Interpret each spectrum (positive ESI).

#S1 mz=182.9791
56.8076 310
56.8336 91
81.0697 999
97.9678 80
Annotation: Reads as inorganic or metal-containing ion. A better scan would help confirm this. (p = 0.73). tR 3.5 min.

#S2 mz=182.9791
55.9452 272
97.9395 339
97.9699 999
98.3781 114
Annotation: Reads as inorganic or metal-containing ion. A better scan would help confirm this. (p = 0.77). tR 3.5 min.

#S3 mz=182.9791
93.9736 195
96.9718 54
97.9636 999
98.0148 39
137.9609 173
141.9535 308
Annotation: Reads as inorganic or metal-containing ion. A better scan would help confirm this. (p = 0.76). tR 3.6 min.

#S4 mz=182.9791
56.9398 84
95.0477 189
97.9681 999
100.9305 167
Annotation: Reads as inorganic or metal-containing ion. (p = 0.80). tR 4.8 min.

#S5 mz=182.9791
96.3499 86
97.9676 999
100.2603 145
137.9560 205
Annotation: Reads as inorganic or metal-containing ion. A better scan would help confirm this. (p = 0.78). tR 5.3 min.

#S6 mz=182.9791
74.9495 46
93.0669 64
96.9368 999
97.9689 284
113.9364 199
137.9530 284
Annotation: Reads as inorganic or metal-containing ion. A better scan would help confirm this. (p = 0.73). tR 6.6 min.

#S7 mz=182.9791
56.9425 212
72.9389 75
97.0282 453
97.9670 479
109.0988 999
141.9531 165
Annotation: Reads as inorganic or metal-containing ion. A better scan would help confirm this. (p = 0.73). tR 7.0 min.

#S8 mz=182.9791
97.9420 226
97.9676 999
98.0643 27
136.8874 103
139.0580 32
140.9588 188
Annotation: Reads as inorganic or metal-containing ion. A better scan would help confirm this. (p = 0.76). tR 7.5 min.

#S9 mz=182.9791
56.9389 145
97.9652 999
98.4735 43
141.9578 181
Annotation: Reads as inorganic or metal-containing ion. A better scan would help confirm this. (p = 0.78). tR 7.9 min.

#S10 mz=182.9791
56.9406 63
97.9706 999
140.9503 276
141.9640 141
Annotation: Reads as inorganic or metal-containing ion. A better scan would help confirm this. (p = 0.78). tR 8.4 min.

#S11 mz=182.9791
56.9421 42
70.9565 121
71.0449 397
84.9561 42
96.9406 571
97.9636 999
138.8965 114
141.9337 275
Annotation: Reads as inorganic or metal-containing ion. A better scan would help confirm this. (p = 0.77). tR 9.3 min.

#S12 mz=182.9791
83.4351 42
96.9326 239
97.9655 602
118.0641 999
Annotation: Reads as inorganic or metal-containing ion. A better scan would help confirm this. (p = 0.78). tR 9.5 min.

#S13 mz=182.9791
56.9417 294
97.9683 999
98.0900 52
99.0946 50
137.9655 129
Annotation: Reads as inorganic or metal-containing ion. A better scan would help confirm this. (p = 0.74). tR 10.0 min.

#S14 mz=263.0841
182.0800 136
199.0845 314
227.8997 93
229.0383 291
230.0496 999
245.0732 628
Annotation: Ion C13H15N2O2S+, likely [M+H]+ of C13H14N2O2S; structure open. (p = 0.88). tR 11.1 min.
Chance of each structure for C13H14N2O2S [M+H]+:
  COc1cc(-c2ccccn2)nc(CO)c1SC: 0.46
  other: 0.54
Fragment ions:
  199.0845 = C12H11N2O+ (loss of CH4OS)
  245.0732 = C13H13N2OS+ (loss of H2O)

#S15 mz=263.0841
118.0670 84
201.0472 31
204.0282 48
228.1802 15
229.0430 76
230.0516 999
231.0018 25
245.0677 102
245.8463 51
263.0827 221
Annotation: Ion C13H15N2O2S+, likely [M+H]+ of C13H14N2O2S; structure open. (p = 0.89). tR 11.7 min.
Chance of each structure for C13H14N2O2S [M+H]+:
  COc1cc(-c2ccccn2)nc(CO)c1SC: 0.46
  other: 0.54
Fragment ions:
  229.0430 = C12H9N2OS+ (loss of CH6O)
  263.0827 = precursor

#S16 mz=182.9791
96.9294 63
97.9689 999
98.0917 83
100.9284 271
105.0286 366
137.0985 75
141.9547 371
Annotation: Reads as inorganic or metal-containing ion. A better scan would help confirm this. (p = 0.77). tR 11.8 min.

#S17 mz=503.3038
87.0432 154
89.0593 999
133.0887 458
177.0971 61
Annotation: Likely undecaethylene glycol, OCCOCCOCCOCCOCCOCCOCCOCCOCCOCCOCCO (C22H46O12, [M+H]+). (p = 0.86). tR 12.0 min.
Chance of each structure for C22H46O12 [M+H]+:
  undecaethylene glycol, OCCOCCOCCOCCOCCOCCOCCOCCOCCOCCOCCO: 0.86
  other: 0.14
Fragment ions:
  87.0432 = C4H7O2+
  89.0593 = C4H9O2+ (piece *CCOCCO)

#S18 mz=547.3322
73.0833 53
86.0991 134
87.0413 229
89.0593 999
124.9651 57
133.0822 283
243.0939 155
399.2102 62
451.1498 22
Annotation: Likely dodecaethylene glycol, OCCOCCOCCOCCOCCOCCOCCOCCOCCOCCOCCOCCO (C24H50O13, [M+H]+). A better scan would help confirm this. (p = 0.82). tR 12.6 min.
Chance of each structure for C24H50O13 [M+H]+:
  dodecaethylene glycol, OCCOCCOCCOCCOCCOCCOCCOCCOCCOCCOCCOCCO: 0.82
  OCCOCCOCCOCCOCCOCCCCOCCOCCOCCOCCOCCOO: 0.04
  other: 0.14
Fragment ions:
  89.0593 = C4H9O2+ (piece *CCOCCO)

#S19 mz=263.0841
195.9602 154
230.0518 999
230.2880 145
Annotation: Ion C13H15N2O2S+, likely [M+H]+ of C13H14N2O2S; structure open. A better scan would help confirm this. (p = 0.83). tR 12.7 min.
Chance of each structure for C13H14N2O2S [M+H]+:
  COc1cc(-c2ccccn2)nc(CO)c1SC: 0.38
  other: 0.62

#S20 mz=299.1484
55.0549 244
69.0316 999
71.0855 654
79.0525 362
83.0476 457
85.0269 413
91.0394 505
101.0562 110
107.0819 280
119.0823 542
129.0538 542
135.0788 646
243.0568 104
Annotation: Ion C15H23O6+, likely [M+H]+ of C15H22O6; structure open. A better scan would help confirm this. (p = 0.78). tR 13.1 min.
Fragment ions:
  55.0549 = C4H7+
  69.0316 = C4H5O+
  71.0855 = C5H11+
  79.0525 = C6H7+
  83.0476 = C5H7O+
  85.0269 = C4H5O2+
  91.0394 = C3H7O3+
  129.0538 = C6H9O3+ (loss of C9H14O3)
  135.0788 = C9H11O+ (loss of C6H12O5)

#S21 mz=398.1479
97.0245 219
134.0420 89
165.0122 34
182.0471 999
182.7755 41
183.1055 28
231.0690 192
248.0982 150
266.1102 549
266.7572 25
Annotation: Tentatively 2-Methylthioribosyl-trans-zeatin, CSc1nc(NCC=C(C)CO)c2ncn(C3OC(CO)C(O)C3O)c2n1 (C16H23N5O5S, [M+H]+). (p = 0.68). tR 13.6 min.
Chance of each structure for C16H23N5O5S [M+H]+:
  2-Methylthioribosyl-trans-zeatin, CSc1nc(NCC=C(C)CO)c2ncn(C3OC(CO)C(O)C3O)c2n1: 0.68
  other: 0.32
Fragment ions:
  266.1102 = C12H16N3O4+ (loss of C4H8N2OS)

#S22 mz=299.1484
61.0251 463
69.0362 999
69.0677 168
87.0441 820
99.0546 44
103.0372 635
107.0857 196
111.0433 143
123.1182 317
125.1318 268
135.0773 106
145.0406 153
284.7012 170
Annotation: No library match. No formula scored well. Losses from the precursor: C6H8O6 to 123.1182. Small ions: 125.1318 C9H17+, 123.1182 C9H15+, 103.0372 C4H7O3+, 87.0441 C4H7O2+. tR 13.7 min.

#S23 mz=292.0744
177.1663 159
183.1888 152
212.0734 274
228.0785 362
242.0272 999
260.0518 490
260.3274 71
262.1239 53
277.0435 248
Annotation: Composition C13H14N3O3S+; not identified further. A better scan would help confirm this. tR 14.1 min.

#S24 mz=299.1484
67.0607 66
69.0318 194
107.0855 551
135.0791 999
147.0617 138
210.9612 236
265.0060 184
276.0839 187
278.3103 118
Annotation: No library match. Tentative formulas, best first: C15H23O6+ (score 0.31, explains 48%). tR 14.4 min.

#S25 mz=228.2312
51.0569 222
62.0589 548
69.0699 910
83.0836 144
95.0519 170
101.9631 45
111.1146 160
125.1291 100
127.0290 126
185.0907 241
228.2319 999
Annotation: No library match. Tentative formulas, best first: C14H30NO+ (score 0.36, explains 44%). Small ions: 83.0836 C6H11+, 69.0699 C5H9+, 62.0589 C2H8NO+. tR 14.7 min.

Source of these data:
Species: Streptomyces sp.
Mass spectrometer: 6530A Q-TOF LC/MS
Latitude and longitude as deposited: 26.59 N, 102.03 W
Study: Mexican Actinobacterial Isolates
Tags: Streptomyces, Nocardia, Natural products
